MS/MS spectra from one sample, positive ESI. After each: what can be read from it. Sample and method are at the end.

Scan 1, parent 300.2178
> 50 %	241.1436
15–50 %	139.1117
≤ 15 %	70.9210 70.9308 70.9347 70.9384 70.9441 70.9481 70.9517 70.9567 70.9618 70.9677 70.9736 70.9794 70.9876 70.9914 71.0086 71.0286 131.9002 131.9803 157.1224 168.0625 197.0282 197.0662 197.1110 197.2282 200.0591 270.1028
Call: Best ion formula, uncertain: C16H30NO4+. This scan alone may not settle the call. Estimated probability 0.76. Observed at 7.3 min.
Peaks: 139.1117 = C9H15O+ | 157.1224 = C9H17O2+ | 241.1436 = C13H21O4+ (loss of C3H9N)

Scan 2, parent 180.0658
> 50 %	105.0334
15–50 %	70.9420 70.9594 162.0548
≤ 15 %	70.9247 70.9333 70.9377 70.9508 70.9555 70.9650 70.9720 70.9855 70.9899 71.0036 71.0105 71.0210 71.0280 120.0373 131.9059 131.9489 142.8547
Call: Tentatively Hippuric acid, O=C(O)CNC(=O)c1ccccc1 (C9H9NO3, [M+H]+). Estimated probability 0.61. Observed at 8.0 min.
Peaks: 105.0334 = C7H5O+ (loss of C2H5NO2) | 162.0548 = C9H8NO2+ (loss of H2O)
Structure candidates for C9H9NO3 [M+H]+, most likely first: Hippuric acid, O=C(O)CNC(=O)c1ccccc1, p=0.61 | other, p=0.39

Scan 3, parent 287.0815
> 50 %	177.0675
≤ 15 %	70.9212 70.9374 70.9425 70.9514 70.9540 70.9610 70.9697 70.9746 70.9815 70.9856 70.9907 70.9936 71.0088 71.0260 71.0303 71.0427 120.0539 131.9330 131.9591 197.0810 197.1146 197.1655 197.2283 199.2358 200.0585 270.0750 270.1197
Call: Best ion formula, uncertain: C9H21O6P2+. This scan alone may not settle the call. Estimated probability 0.72. Observed at 8.3 min.
Peaks: 177.0675 = C7H14O3P+
Structure candidates for C9H20O6P2 [M+H]+, most likely first: CCC1(COP(C)(=O)OC)COP(C)(=O)OC1, p=0.24 | other, p=0.76

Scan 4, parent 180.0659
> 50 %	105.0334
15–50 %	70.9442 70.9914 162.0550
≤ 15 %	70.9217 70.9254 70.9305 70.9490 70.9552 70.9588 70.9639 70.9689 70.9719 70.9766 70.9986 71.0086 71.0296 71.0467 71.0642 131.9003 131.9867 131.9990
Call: Tentatively Hippuric acid, O=C(O)CNC(=O)c1ccccc1 (C9H9NO3, [M+H]+). Estimated probability 0.60. Observed at 8.8 min.
Peaks: 105.0334 = C7H5O+ (loss of C2H5NO2) | 162.0550 = C9H8NO2+ (loss of H2O)
Structure candidates for C9H9NO3 [M+H]+, most likely first: Hippuric acid, O=C(O)CNC(=O)c1ccccc1, p=0.60 | other, p=0.40

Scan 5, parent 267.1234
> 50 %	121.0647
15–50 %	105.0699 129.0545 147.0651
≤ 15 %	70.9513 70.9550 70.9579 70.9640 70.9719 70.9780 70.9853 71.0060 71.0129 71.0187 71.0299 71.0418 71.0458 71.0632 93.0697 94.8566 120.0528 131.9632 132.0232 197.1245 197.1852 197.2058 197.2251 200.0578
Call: C14H19O5+; most likely C14H18O5 as [M+H]+. No structure assigned. This scan alone may not settle the call. Estimated probability 0.73. Observed at 9.5 min.
Peaks: 71.0129 = C3H3O2+ | 93.0697 = C7H9+ | 105.0699 = C8H9+ | 121.0647 = C8H9O+ | 129.0545 = C6H9O3+ | 147.0651 = C6H11O4+

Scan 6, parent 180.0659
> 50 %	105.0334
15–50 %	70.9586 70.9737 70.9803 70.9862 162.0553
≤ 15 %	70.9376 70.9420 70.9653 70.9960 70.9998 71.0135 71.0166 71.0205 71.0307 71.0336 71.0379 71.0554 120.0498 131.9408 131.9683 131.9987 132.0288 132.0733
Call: Tentatively Hippuric acid, O=C(O)CNC(=O)c1ccccc1 or a related isomer (C9H9NO3, [M+H]+). Estimated probability 0.62. Observed at 9.6 min.
Peaks: 71.0135 = C3H3O2+ | 105.0334 = C7H5O+ (loss of C2H5NO2) | 162.0553 = C9H8NO2+ (loss of H2O)

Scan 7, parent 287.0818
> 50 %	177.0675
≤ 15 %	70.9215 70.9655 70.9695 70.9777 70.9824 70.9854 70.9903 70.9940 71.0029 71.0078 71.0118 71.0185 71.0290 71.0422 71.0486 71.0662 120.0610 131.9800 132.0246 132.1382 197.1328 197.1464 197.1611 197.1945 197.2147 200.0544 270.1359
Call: Best ion formula, uncertain: C9H21O6P2+. This scan alone may not settle the call. Estimated probability 0.71. Observed at 9.9 min.
Peaks: 71.0118 = C3H3O2+ | 71.0486 = C4H7O+ | 177.0675 = C7H14O3P+
Structure candidates for C9H20O6P2 [M+H]+, most likely first: CCC1(COP(C)(=O)OC)COP(C)(=O)OC1, p=0.29 | other, p=0.71

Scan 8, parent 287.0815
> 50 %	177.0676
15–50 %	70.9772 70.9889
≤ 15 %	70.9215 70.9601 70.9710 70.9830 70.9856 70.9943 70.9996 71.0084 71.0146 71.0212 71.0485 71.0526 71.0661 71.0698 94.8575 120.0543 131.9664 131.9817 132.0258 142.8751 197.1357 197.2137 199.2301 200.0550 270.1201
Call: Best ion formula, uncertain: C9H21O6P2+. This scan alone may not settle the call. Much of the strong signal is not assigned to this ion. Observed at 11.6 min.

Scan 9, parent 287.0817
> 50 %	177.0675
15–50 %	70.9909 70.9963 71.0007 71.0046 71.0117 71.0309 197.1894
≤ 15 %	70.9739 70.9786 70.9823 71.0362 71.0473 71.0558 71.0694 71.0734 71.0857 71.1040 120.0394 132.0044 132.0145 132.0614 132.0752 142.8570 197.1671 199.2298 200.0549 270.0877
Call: Best ion formula, uncertain: C9H21O6P2+. This scan alone may not settle the call. Much of the strong signal is not assigned to this ion. Observed at 11.9 min.

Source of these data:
Species: Homo sapiens
Mass spectrometer: LTQ Orbitrap
Sample metadata: method: positive ionization, DDA, LTQ Orbitrap; time: 0 min; treatment: bilberry (Vaccinium myrtillus) supplement; material: urine
Project: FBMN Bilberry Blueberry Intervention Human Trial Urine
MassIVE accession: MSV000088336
